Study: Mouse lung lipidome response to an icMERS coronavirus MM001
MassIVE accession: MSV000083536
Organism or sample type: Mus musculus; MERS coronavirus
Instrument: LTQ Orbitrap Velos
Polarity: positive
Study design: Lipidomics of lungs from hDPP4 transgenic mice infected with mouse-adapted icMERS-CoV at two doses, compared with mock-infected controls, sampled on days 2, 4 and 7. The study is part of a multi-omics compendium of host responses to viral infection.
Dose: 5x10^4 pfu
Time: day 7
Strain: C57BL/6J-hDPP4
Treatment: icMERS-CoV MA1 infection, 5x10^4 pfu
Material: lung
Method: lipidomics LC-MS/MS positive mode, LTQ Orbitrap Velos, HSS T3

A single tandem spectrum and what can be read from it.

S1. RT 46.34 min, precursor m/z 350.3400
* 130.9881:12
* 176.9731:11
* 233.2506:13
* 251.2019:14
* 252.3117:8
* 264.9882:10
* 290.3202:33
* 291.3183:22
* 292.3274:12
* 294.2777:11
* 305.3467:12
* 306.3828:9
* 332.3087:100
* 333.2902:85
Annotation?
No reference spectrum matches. Formula: undetermined. Neutral losses: C4H8 to 294.2777, C2H4O2 to 290.3202.
